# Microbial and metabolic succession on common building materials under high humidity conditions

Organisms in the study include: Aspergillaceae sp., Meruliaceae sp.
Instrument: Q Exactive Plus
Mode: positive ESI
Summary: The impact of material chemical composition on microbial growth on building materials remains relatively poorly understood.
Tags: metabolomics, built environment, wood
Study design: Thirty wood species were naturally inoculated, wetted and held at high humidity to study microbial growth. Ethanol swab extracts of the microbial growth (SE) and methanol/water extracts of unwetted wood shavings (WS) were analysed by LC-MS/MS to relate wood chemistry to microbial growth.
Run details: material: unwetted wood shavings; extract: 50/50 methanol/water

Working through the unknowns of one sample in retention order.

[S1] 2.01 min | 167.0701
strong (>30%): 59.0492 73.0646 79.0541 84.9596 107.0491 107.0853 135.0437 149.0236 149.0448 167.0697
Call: C9H11O3+; most likely C9H10O3 as [M+H]+. No structure assigned.

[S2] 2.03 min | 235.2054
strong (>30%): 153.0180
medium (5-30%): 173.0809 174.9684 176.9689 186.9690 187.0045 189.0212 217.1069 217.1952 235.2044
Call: Tentative composition C16H27O+. Some main peaks are unassigned, so the spectrum may be mixed.

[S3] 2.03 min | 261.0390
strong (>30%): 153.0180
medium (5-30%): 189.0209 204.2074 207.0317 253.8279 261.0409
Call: Ion formula C13H9O6+; adduct and structure open. (p = 0.91).
Possible structures for C13H10O7 [M+H-H2O]+ (probability): Exifone, O=C(c1cc(O)c(O)c(O)c1)c1ccc(O)c(O)c1O, p=26%; something else, p=74%
Assigned peaks: 153.0180 C7H5O4+; 261.0409 C13H9O6+ precursor

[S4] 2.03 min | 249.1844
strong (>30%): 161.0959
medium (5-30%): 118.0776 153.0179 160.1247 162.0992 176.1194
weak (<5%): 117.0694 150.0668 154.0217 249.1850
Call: C16H25O2+; most likely C16H24O2 as [M+H]+. No structure assigned. (p = 0.77).
Assigned peaks: 118.0776 C9H10+•; 161.0959 C11H13O+; 176.1194 C12H16O+•; 249.1850 C16H25O2+ precursor

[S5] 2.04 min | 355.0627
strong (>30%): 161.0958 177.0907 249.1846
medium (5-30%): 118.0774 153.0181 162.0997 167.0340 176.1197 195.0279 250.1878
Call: C13H16NaO10+; most likely C13H16O10 as [M+Na]+. No structure assigned. Another ion of the same compound would help confirm this. (p = 0.71).
Assigned peaks: 118.0774 C9H10+•; 153.0181 C7H5O4+; 167.0340 C8H7O4+; 195.0279 C9H7O5+

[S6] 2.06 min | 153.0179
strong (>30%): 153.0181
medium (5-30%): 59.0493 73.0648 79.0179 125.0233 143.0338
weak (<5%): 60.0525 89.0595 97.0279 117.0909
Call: Ion formula C7H5O4+; adduct and structure open.

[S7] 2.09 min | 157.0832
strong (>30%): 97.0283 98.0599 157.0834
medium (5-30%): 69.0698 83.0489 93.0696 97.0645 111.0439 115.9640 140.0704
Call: Low-mass fragments fit 111.0439 C6H7O2+, 98.0599 C5H8NO+, 97.0283 C5H5O2+, 83.0489 C5H7O+. No confident formula. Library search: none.

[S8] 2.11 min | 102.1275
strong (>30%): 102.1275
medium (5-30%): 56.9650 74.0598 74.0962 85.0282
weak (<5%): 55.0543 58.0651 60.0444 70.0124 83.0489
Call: [M+H]+ of C6H15N; best candidate, uncertain: Triethylamine, CCN(CC)CC.

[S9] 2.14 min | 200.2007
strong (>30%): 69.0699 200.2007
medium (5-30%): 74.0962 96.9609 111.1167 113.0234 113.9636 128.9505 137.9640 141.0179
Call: C12H26NO+; most likely C12H25NO as [M+H]+. No structure assigned.

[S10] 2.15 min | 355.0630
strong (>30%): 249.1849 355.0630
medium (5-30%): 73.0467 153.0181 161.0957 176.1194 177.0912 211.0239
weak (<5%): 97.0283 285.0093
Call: C13H16NaO10+; most likely C13H16O10 as [M+Na]+. No structure assigned. Another ion of the same compound would help confirm this. (p = 0.92).
Assigned peaks: 97.0283 C5H5O2+; 153.0181 C7H5O4+; 211.0239 C9H7O6+; 355.0630 C13H16NaO10+ precursor

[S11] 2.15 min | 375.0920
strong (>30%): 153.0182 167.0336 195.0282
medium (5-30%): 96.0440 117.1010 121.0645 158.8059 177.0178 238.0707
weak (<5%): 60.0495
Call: Tentative composition C15H19O11+. (p = 0.60).
Assigned peaks: 121.0645 C8H9O+; 153.0182 C7H5O4+; 167.0336 C8H7O4+; 177.0178 C9H5O4+; 195.0282 C9H7O5+

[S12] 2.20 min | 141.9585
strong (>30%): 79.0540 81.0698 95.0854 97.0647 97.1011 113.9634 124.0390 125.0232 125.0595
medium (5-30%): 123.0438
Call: Probably not a sample metabolite as such: iron adduct ion, FeC3H4NO2+. This scan alone may not settle the call. (p = 0.95)

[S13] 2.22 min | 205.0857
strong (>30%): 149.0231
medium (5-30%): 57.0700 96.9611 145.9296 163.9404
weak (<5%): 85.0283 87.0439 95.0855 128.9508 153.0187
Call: Likely Monobutyl phthalate, CCCCOC(=O)c1ccccc1C(=O)O or a close isomer (C12H14O4, [M+H-H2O]+). (p = 0.79).
Possible structures for C12H14O4 [M+H-H2O]+ (probability): Monobutyl phthalate, CCCCOC(=O)c1ccccc1C(=O)O, p=32%; something else, p=68%
Assigned peaks: 57.0700 C4H9+; 149.0231 C8H5O3+

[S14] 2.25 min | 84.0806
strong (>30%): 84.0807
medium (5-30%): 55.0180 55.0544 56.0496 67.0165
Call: C5H10N+; most likely C5H9N as [M+H]+. No structure assigned. (p = 0.76).
Possible structures for C5H9N [M+H]+ (probability): 1,2,3,6-Tetrahydropyridine, C1=CCNCC1, p=25%; 2-ethyl-3-methyl-2H-azirine, CCC1N=C1C, p=14%; 2-methyl-1-azabicyclo[1.1.1]pentane, CC1C2CN1C2, p=9%; something else, p=52%
Assigned peaks: 55.0544 C4H7+; 56.0496 C3H6N+; 84.0807 C5H10N+ precursor

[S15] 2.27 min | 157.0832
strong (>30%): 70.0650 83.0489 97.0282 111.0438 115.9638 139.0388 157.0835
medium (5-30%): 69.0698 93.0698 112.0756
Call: Low-mass fragments fit 112.0756 C6H10NO+, 111.0438 C6H7O2+, 97.0282 C5H5O2+, 83.0489 C5H7O+. No confident formula. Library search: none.

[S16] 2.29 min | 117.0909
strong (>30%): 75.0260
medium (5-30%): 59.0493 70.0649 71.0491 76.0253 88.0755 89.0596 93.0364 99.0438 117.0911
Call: Ion formula C6H13O2+; adduct and structure open. This scan alone may not settle the call. Some main peaks are unassigned, so the spectrum may be mixed.

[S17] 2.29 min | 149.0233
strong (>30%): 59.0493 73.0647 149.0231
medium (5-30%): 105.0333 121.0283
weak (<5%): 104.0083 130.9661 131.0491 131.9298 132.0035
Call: Tentative composition C8H5O3+. May be an in-source fragment.

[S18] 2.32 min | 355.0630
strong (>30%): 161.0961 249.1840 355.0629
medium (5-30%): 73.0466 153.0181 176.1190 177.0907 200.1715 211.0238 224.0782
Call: C13H16NaO10+; most likely C13H16O10 as [M+Na]+. No structure assigned. Class: Benzene and substituted derivatives. Another ion of the same compound would help confirm this. (p = 0.92).
Assigned peaks: 153.0181 C7H5O4+; 211.0238 C9H7O6+; 355.0629 C13H16NaO10+ precursor

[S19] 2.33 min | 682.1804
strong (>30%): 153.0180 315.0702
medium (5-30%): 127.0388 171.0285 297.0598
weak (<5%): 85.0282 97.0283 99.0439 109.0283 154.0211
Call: C26H36NO20+; most likely C13H16O10 as [2M+NH4]+. No structure assigned. Another ion of the same compound would help confirm this. (p = 0.74).
Assigned peaks: 99.0439 C5H7O2+; 127.0388 C6H7O3+; 153.0180 C7H5O4+; 171.0285 C7H7O5+; 297.0598 C13H13O8+; 315.0702 C13H15O9+

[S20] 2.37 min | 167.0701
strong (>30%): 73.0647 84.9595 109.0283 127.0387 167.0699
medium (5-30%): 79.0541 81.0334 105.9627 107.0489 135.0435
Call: C9H11O3+; most likely C9H10O3 as [M+H]+. No structure assigned. (p = 0.76).
Assigned peaks: 79.0541 C6H7+; 81.0334 C5H5O+; 107.0489 C7H7O+; 109.0283 C6H5O2+; 127.0387 C6H7O3+; 135.0435 C8H7O2+; 167.0699 C9H11O3+ precursor

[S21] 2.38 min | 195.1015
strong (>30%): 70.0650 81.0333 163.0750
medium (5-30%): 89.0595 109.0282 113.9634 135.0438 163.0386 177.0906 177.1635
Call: Neutral losses: H2O to 177.0906, CH4O to 163.0750. Low-mass fragments fit 109.0282 C6H5O2+, 89.0595 C4H9O2+, 81.0333 C5H5O+, 70.0650 C4H8N+. No confident formula. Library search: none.

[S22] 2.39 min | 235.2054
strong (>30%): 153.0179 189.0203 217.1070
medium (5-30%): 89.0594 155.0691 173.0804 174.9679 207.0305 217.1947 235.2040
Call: Tentative composition C16H27O+. Some main peaks are unassigned, so the spectrum may be mixed.

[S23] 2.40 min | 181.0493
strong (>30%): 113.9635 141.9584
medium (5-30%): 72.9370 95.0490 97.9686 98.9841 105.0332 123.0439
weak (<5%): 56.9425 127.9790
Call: Ion formula C9H9O4+; adduct and structure open. This scan alone may not settle the call. Some main peaks are unassigned, so the spectrum may be mixed.

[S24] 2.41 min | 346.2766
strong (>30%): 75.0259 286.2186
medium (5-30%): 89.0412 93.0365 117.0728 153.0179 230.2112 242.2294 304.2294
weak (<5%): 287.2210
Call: Neutral losses: C3H6 to 304.2294. Ranked ion formulas (unconfirmed): C19H40NO2S+, score 0.13. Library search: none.

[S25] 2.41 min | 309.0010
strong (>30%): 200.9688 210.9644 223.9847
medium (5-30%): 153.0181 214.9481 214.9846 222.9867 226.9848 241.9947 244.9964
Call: Reads as inorganic or metal-containing ion. (p = 0.80)

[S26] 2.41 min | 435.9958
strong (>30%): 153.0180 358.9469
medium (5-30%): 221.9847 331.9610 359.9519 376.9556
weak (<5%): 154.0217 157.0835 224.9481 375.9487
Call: Reads as inorganic or metal-containing ion. (p = 0.80)

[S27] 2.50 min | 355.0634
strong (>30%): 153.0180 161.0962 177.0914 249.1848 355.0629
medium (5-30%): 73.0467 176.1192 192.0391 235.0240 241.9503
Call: C13H16NaO10+; most likely C13H16O10 as [M+Na]+. No structure assigned. Another ion of the same compound would help confirm this. (p = 0.92).
Assigned peaks: 153.0180 C7H5O4+; 192.0391 C8H9NaO4+•; 235.0240 C11H7O6+; 355.0629 C13H16NaO10+ precursor

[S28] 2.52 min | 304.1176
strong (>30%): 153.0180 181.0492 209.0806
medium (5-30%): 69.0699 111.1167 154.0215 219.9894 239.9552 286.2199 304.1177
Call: Tentative composition C16H18NO5+. Another ion of the same compound would help confirm this. (p = 0.59).
Assigned peaks: 69.0699 C5H9+; 153.0180 C7H5O4+; 181.0492 C9H9O4+; 209.0806 C11H13O4+; 304.1177 C16H18NO5+ precursor

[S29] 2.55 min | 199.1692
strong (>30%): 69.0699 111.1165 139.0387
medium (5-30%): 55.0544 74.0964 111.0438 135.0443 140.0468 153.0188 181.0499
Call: C12H23O2+; most likely C12H22O2 as [M+H]+. No structure assigned. (p = 0.85).
Assigned peaks: 55.0544 C4H7+; 69.0699 C5H9+; 111.1165 C8H15+

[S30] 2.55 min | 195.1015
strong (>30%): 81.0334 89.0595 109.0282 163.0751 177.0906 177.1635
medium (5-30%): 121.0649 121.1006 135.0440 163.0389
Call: C11H15O3+; most likely C11H14O3 as [M+H]+. No structure assigned. (p = 0.77).
Assigned peaks: 81.0334 C5H5O+; 109.0282 C6H5O2+; 121.0649 C8H9O+; 121.1006 C9H13+; 135.0440 C8H7O2+; 163.0751 C10H11O2+; 177.0906 C11H13O2+

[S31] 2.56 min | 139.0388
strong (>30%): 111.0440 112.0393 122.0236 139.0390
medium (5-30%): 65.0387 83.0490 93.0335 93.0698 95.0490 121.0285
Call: Ion formula C7H7O3+; adduct and structure open. May be an in-source fragment.

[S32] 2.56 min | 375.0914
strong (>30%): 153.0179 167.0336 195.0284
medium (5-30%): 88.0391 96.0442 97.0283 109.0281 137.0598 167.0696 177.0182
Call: Tentative composition C15H19O11+. (p = 0.60).
Assigned peaks: 97.0283 C5H5O2+; 109.0281 C6H5O2+; 137.0598 C8H9O2+; 153.0179 C7H5O4+; 167.0336 C8H7O4+; 167.0696 C9H11O3+; 177.0182 C9H5O4+; 195.0284 C9H7O5+

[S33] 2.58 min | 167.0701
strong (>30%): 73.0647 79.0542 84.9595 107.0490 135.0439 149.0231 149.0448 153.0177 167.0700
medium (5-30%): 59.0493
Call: Ion formula C9H11O3+; adduct and structure open.

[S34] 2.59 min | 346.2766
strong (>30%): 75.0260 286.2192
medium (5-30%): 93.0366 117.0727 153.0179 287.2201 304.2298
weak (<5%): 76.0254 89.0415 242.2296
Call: Neutral losses: C3H6 to 304.2298. Ranked ion formulas (unconfirmed): C19H40NO2S+, score 0.09. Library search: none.
